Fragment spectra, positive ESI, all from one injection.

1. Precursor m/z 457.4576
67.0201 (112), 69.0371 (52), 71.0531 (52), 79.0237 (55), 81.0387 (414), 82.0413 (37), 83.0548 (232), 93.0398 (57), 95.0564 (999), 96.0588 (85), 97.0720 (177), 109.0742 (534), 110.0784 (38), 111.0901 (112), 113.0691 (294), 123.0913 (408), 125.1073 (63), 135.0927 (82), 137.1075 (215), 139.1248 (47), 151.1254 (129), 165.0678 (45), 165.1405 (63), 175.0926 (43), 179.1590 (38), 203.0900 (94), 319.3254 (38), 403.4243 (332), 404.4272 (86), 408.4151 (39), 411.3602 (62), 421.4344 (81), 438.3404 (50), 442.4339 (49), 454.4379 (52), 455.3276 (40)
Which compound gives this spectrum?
Neutral losses: 3 H2O to 403.4243. Low-mass fragments fit 137.1075 C8H13N2+, 125.1073 C7H13N2+, 123.0913 C7H11N2+. It comes off at 7.2 min.

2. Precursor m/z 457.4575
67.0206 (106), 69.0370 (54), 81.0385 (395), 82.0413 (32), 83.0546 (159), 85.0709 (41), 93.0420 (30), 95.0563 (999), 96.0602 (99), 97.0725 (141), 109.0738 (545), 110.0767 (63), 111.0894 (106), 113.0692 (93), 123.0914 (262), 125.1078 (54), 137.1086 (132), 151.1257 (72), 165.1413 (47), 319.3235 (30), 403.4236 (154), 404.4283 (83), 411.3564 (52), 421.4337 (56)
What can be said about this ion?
Low-mass fragments fit 125.1078 C7H13N2+, 123.0914 C7H11N2+. It comes off at 7.3 min.

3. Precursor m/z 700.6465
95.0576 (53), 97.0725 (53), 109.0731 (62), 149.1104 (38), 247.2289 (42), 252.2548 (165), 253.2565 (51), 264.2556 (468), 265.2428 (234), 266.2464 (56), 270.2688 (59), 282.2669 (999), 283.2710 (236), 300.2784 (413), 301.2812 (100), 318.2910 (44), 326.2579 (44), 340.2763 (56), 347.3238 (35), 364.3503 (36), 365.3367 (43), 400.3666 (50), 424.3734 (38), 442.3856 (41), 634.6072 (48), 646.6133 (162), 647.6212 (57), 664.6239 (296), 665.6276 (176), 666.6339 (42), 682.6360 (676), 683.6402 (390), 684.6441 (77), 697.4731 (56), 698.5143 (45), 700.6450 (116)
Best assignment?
Ion formula probably C42H86NO6+. A better scan would help confirm this. It comes off at 7.3 min.

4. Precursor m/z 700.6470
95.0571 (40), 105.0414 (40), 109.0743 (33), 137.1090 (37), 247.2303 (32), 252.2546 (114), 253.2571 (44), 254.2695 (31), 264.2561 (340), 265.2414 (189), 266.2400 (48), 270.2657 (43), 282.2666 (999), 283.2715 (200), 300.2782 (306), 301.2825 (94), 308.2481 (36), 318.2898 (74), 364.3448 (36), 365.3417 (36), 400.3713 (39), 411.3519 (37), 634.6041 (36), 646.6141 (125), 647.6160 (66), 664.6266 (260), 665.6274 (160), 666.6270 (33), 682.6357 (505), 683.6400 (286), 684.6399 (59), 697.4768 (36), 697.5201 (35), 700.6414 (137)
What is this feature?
Ion formula probably C42H86NO6+. A better scan would help confirm this. It comes off at 7.4 min.

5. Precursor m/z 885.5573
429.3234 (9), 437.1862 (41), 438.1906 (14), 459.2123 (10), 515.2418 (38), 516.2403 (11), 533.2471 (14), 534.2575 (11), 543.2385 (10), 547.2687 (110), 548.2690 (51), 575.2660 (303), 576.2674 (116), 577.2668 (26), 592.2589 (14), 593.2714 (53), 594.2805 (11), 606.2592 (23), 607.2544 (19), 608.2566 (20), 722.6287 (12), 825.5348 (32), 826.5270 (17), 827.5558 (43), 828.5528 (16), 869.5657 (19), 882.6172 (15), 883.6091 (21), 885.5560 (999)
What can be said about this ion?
Ion formula probably C55H73N4O6+. This spectrum alone may not be enough to confirm it. (p = 0.52). It comes off at 7.4 min.
Peaks:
- m/z 885.5560 precursor
- m/z 607.2544 C35H35N4O6+
- m/z 606.2592 C36H36N3O6+
- m/z 575.2660 C35H35N4O4+
- m/z 547.2687 C34H35N4O3+
- m/z 515.2418 C32H35O6+
- m/z 437.1862 C28H25N2O3+
Ranked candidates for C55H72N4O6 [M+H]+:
- Pheophytin-b, C=Cc1c(C)c2cc3nc(c4c5[nH]c(cc6nc(cc1[nH]2)C(C=O)=C6CC)c(C)c5C(=O)C4C(=O)OC)C(CCC(=O)OCC=C(C)CCCC(C)CCCC(C)CCCC(C)C)C3C 0.08
- C=CC1=C(C)C2=NC1=CC1=NC(=CC3=NC4=C(C5=NC(=C2)C(C)C5CCC(=O)OCC=C(C)CCCC(C)CCCC(C)CCCC(C)C)C(O)(C(=O)OC)C(=O)C4=C3C)C(CC)=C1C 0.04
- CCC1=C(C)c2cc3[nH]c(cc4nc(c5c6[nH]c(cc1n2)c(C)c6C(O)=C5C(=O)OC)C(CCC(=O)OCC=C(C)CCCC(C)CCCC(C)CCCC(C)C)=C4C)c(C)c3C(C)=O 0.03
- not listed 0.85

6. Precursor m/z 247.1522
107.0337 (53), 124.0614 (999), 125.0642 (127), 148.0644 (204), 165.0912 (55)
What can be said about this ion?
Low-mass fragments fit 107.0337 C3H7O4+. It comes off at 7.8 min.

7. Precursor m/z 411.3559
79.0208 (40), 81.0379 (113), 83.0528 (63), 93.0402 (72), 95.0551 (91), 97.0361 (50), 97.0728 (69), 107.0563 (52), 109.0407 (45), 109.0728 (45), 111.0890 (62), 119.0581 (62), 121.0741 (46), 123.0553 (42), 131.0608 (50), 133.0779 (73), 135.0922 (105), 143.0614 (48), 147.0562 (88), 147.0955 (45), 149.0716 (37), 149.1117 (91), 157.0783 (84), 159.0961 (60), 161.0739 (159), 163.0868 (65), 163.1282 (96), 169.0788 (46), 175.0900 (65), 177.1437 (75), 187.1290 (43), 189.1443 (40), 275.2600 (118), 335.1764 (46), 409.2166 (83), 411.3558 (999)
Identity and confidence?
Low-mass fragments fit 135.0922 C8H11N2+, 131.0608 C8H7N2+, 123.0553 C6H7N2O+. It comes off at 7.9 min.

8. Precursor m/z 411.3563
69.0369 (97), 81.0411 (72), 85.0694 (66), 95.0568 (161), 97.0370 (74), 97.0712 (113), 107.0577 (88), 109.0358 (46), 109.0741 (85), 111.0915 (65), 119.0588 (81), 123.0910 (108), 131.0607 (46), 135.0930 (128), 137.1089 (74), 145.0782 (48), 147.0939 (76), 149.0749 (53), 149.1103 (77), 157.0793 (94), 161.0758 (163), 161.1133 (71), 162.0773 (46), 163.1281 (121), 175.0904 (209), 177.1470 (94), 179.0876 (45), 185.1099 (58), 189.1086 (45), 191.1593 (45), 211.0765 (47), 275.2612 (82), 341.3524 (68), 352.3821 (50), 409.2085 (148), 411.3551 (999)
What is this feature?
Low-mass fragments fit 131.0607 C8H7N2+, 111.0915 C6H11N2+. It comes off at 7.9 min.

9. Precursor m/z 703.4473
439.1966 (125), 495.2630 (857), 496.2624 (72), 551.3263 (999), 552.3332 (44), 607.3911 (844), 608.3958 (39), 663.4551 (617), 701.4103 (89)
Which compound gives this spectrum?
Ion formula probably C42H65NaO5P+. (p = 0.87). It comes off at 8.4 min.
Peaks:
- m/z 663.4551 C42H64O4P+
- m/z 607.3911 C38H56O4P+
- m/z 551.3263 C32H49NaO4P+
- m/z 495.2630 C28H41NaO4P+

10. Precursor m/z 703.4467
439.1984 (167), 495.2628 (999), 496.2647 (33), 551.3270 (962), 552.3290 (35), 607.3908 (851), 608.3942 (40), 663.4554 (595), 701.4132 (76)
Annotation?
Ion formula probably C42H65NaO5P+. (p = 0.87). It comes off at 8.5 min.
Peaks:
- m/z 663.4554 C42H64O4P+
- m/z 607.3908 C38H56O4P+
- m/z 495.2628 C28H41NaO4P+

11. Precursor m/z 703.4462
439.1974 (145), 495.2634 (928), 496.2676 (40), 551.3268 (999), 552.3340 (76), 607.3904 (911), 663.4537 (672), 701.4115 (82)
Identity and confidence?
Ion formula probably C42H65NaO5P+. (p = 0.87). It comes off at 8.5 min.
Peaks:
- m/z 663.4537 C42H64O4P+
- m/z 495.2634 C28H41NaO4P+

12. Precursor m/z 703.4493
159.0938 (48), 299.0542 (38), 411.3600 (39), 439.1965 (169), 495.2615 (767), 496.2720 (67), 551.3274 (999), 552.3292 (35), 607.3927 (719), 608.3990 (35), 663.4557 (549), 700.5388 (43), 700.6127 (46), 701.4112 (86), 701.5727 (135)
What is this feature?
Ion formula probably C42H65NaO5P+. (p = 0.87). It comes off at 8.5 min.
Peaks:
- m/z 663.4557 C42H64O4P+
- m/z 607.3927 C38H56O4P+

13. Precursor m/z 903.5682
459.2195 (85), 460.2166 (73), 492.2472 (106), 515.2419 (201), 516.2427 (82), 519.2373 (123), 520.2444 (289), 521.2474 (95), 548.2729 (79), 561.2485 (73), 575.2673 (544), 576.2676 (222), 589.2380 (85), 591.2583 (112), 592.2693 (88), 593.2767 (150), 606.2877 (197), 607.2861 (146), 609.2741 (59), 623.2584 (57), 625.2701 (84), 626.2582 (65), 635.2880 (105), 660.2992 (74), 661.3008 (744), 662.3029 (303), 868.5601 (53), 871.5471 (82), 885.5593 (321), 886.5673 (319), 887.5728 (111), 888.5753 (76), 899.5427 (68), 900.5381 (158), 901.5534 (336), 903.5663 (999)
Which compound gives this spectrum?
Ion formula probably C55H75N4O7+. This spectrum alone may not be enough to confirm it. It comes off at 8.6 min.

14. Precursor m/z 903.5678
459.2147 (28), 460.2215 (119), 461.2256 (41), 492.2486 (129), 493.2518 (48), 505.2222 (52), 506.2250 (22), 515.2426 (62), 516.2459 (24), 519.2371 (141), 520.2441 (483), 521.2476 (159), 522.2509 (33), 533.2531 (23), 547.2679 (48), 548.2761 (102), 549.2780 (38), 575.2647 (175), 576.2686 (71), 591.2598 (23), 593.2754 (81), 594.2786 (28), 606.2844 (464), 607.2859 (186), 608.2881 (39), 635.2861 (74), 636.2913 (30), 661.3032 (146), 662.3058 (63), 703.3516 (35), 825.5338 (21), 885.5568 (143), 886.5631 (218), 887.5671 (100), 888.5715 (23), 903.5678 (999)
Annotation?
Ion formula probably C55H75N4O7+. A better scan would help confirm this. (p = 0.56). It comes off at 8.7 min.
Peaks:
- m/z 903.5678 precursor
- m/z 661.3032 C39H41N4O6+
- m/z 635.2861 C37H39N4O6+
- m/z 606.2844 C38H40NO6+
- m/z 593.2754 C35H37N4O5+
- m/z 591.2598 C35H35N4O5+
- m/z 575.2647 C35H35N4O4+
- m/z 548.2761 C31H38N3O6+
- m/z 520.2441 C29H34N3O6+
- m/z 519.2371 C31H35O7+
- m/z 492.2486 C28H34N3O5+
- m/z 460.2215 C24H32N2O7+•

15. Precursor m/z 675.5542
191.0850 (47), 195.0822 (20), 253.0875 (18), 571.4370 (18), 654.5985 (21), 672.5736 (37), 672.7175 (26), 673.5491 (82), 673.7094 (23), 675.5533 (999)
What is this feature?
Likely inorganic or metal-containing ion. (p = 0.65). It comes off at 8.7 min.

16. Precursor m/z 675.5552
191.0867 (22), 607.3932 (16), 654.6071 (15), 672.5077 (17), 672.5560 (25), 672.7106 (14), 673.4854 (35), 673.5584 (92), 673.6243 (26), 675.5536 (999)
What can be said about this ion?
Likely inorganic or metal-containing ion. (p = 0.65). It comes off at 8.8 min.

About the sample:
Source: Trachymyrmex septentrionalis and its fungal garden
Mass spectrometer: impact HD
Study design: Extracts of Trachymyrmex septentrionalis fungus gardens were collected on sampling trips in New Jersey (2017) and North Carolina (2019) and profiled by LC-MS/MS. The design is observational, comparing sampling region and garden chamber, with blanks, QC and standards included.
Run details: latitude and longitude as deposited: 39.71 N, 74.66 W; chamber: bottom; material: fungus garden; extract: dichloromethane:methanol 2:1
Study: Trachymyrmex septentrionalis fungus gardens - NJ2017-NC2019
